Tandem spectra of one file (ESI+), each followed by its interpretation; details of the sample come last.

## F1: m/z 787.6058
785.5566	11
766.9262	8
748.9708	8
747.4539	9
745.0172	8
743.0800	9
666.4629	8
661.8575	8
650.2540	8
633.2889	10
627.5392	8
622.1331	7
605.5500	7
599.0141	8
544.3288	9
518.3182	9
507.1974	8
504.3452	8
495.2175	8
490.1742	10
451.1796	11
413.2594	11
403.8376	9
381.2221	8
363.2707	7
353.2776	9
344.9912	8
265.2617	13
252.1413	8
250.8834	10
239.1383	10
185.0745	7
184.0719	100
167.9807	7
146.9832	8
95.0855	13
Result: Tentative composition C44H85NO8P+. The selected precursor is its M+1 isotope peak. It comes off at 6.8 min.

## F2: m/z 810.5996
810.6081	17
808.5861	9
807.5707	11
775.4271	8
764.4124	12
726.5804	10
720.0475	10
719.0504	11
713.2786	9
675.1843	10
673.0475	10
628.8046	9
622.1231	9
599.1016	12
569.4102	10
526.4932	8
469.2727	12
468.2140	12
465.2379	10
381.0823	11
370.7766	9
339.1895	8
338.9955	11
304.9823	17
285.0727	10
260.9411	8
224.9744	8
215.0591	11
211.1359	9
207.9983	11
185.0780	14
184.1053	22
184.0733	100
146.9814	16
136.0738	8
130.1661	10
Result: Probably PC 38:4, C46H84NO8P, as [M+H]+. It comes off at 7.1 min.

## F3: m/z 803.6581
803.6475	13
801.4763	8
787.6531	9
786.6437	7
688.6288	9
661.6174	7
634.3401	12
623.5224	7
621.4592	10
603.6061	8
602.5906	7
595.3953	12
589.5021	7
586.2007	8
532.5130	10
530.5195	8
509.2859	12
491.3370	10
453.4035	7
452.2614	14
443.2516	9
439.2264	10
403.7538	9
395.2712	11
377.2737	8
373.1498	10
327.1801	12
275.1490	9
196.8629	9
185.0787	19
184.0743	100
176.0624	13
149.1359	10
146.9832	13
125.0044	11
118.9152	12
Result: Tentative composition C45H92N2O7P+. This scan alone may not settle the call. It comes off at 7.6 min.
Fragment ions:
  m/z 146.9832 C4H4O4P+
  m/z 453.4035 C27H53N2O3+
  m/z 602.5906 C40H76NO2+
  m/z 603.6061 C41H79O2+
  m/z 621.4592 C32H66N2O7P+
  m/z 688.6288 C44H82NO4+
  m/z 786.6437 C45H89NO7P+ loss of NH3

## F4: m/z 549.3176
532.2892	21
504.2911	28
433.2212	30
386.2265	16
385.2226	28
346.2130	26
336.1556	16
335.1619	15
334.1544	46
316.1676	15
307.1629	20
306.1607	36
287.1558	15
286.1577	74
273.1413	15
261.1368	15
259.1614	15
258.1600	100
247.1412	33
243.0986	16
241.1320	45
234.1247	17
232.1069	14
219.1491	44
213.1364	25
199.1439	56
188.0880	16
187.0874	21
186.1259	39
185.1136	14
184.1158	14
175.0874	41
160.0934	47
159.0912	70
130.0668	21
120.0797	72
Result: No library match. Formula: undetermined. Precursor loses NH3 to 532.2892. It comes off at 6.2 min.

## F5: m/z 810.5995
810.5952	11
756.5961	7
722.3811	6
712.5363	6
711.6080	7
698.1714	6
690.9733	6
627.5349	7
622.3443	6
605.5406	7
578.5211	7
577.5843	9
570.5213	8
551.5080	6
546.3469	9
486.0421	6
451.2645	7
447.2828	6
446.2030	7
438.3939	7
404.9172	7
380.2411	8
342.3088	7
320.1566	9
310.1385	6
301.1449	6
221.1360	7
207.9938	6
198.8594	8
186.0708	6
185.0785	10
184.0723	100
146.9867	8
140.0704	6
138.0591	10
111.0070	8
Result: Probably PC 38:4, C46H84NO8P, as [M+H]+. It comes off at 7.5 min.
Fragment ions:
  m/z 111.0070 C5H3O3+
  m/z 140.0704 C7H10NO2+
  m/z 184.0723 C5H15NO4P+
  m/z 301.1449 C18H21O4+
  m/z 438.3939 C27H52NO3+
  m/z 451.2645 C25H40O5P+
  m/z 627.5349 C41H71O4+
  m/z 756.5961 C43H83NO7P+ loss of C3H2O
  m/z 810.5952 C46H85NO8P+ precursor

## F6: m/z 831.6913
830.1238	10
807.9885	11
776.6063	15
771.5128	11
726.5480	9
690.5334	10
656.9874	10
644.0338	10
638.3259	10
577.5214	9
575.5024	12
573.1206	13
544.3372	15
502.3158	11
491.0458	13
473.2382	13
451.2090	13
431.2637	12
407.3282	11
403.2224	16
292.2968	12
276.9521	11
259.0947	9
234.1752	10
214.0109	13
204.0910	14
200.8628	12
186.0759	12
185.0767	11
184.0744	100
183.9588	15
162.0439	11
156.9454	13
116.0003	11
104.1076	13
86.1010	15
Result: Tentative composition C47H96N2O7P+. This scan alone may not settle the call. It comes off at 6.9 min.

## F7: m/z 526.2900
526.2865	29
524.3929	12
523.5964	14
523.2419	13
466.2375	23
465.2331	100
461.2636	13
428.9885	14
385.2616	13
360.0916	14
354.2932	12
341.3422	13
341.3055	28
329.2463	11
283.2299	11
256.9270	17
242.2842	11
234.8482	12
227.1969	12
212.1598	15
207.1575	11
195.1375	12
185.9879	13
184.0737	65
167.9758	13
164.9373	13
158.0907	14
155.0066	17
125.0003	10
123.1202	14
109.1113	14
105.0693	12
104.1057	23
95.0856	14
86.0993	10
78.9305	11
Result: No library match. Formula: undetermined. Small ions: 104.1057 C5H14NO+, 95.0856 C7H11+. It comes off at 7.4 min.

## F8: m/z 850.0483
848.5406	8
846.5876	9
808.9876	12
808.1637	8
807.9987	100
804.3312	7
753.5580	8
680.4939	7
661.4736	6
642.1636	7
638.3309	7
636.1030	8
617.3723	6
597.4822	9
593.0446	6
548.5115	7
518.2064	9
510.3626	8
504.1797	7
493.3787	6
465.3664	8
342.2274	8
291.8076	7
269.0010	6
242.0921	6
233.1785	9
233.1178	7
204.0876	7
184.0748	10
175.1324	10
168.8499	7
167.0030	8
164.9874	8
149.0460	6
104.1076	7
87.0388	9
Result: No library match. Formula: undetermined. Precursor loses C3H6 to 807.9987. Small ions: 104.1076 C5H14NO+. It comes off at 6.9 min.

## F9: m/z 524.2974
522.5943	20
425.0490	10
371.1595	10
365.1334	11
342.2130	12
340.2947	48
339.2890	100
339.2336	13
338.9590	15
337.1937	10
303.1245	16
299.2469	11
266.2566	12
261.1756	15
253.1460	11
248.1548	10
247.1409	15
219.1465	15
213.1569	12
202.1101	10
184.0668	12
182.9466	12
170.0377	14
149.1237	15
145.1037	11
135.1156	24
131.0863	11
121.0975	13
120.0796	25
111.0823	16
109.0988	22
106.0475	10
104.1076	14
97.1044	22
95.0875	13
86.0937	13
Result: A weak lead: LPS 18:1, C24H46NO9P, [M+H]+. It comes off at 6.6 min.
Fragment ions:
  m/z 104.1076 C5H14NO+
  m/z 120.0796 C8H10N+
  m/z 131.0863 C10H11+
  m/z 135.1156 C10H15+
  m/z 339.2336 C23H31O2+
  m/z 339.2890 C21H39O3+
  m/z 365.1334 C15H26O8P+

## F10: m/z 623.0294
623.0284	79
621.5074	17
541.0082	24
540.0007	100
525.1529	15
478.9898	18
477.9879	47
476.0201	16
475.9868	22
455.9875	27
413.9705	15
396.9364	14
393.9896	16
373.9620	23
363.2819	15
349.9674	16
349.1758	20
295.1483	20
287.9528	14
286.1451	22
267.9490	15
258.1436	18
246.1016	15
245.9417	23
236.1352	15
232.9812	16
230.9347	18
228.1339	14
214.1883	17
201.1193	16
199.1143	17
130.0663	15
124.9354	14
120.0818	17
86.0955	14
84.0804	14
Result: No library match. Formula: undetermined. Small ions: 130.0663 C9H8N+, 120.0818 C8H10N+, 86.0955 C5H12N+, 84.0804 C5H10N+. It comes off at 3.9 min.

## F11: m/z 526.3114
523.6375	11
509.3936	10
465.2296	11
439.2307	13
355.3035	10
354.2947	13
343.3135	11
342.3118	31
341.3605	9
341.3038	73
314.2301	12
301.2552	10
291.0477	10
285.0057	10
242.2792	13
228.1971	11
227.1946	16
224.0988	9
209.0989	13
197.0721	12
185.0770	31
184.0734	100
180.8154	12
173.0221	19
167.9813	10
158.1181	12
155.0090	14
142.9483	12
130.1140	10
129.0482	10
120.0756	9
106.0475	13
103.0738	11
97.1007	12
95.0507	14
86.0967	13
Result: A weak lead: LPS 18:0, C24H48NO9P, [M+H]+. It comes off at 7.3 min.
Fragment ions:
  m/z 86.0967 C5H12N+
  m/z 97.1007 C7H13+
  m/z 158.1181 C8H16NO2+
  m/z 184.0734 C5H15NO4P+
  m/z 228.1971 C13H26NO2+
  m/z 301.2552 C21H33O+
  m/z 314.2301 C17H32NO4+
  m/z 341.3038 C21H41O3+

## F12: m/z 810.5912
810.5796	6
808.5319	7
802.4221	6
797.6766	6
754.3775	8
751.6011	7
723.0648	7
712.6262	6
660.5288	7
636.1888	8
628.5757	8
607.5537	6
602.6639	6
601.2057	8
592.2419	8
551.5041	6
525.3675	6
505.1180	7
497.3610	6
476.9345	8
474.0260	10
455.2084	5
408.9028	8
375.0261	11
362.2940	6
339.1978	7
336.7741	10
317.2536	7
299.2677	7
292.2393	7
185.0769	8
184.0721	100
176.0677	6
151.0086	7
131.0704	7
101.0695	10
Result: Tentative composition C44H86NNaO8P+. Another ion of the same compound would help confirm this. It comes off at 7.3 min.
Fragment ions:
  m/z 131.0704 C6H11O3+
  m/z 176.0677 C8H11NNaO2+
  m/z 497.3610 C25H54O7P+
  m/z 602.6639 C42H84N+
  m/z 712.6262 C44H83NNaO4+ loss of H3PO4

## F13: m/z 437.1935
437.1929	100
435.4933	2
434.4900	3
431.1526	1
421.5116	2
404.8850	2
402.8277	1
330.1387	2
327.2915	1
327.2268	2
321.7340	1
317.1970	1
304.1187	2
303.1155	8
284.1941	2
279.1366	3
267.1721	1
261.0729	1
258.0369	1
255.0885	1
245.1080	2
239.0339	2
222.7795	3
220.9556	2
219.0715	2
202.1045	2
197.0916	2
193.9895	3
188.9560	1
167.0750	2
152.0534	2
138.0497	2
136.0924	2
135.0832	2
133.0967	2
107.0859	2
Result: Tentative composition C24H30NaO6+. This scan alone may not settle the call. It comes off at 6.1 min.

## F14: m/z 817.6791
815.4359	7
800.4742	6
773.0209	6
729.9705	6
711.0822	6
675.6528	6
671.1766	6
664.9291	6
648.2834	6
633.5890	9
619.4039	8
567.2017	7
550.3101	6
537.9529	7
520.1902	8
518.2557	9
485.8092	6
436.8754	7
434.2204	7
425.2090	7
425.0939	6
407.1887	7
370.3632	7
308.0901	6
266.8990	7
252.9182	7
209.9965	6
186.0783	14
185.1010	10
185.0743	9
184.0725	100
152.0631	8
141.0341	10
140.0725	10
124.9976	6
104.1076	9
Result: Probably PC O-38:2, C46H90NO7P, as [M+NH4]+. It comes off at 6.9 min.
Fragment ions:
  m/z 104.1076 C5H14NO+
  m/z 124.9976 C4HN2O3+
  m/z 184.0725 C5H15NO4P+
  m/z 633.5890 C40H77N2O3+

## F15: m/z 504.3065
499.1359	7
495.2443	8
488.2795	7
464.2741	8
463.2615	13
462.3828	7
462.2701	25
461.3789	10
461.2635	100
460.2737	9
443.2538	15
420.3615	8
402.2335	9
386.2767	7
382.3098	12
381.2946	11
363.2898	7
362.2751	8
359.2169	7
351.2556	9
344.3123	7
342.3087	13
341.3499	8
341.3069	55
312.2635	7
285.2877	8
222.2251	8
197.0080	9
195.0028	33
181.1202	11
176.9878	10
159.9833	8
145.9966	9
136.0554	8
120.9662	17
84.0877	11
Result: Probably LPE 18:0, C23H48NO7P, as [M+Na]+. It comes off at 7.4 min.
Fragment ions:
  m/z 145.9966 C2H6NNaO3P+
  m/z 181.1202 C9H18NaO2+
  m/z 195.0028 C3H9NaO6P+
  m/z 341.3069 C21H41O3+
  m/z 351.2556 C21H35O4+
  m/z 381.2946 C21H42NaO4+
  m/z 382.3098 C19H45NO4P+
  m/z 386.2767 C19H42NNaO3P+
  m/z 443.2538 C21H41NaO6P+ loss of C2H7NO
  m/z 461.2635 C21H43NaO7P+ loss of C2H5N

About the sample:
Species named by the depositors: Homo sapiens
MS platform: maXis
Preparation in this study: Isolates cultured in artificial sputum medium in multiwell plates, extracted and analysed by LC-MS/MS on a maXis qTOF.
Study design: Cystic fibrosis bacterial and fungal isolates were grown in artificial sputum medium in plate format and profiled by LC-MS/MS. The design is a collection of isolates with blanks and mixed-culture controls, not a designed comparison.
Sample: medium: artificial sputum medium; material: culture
Dataset: CF Strains ASM Media
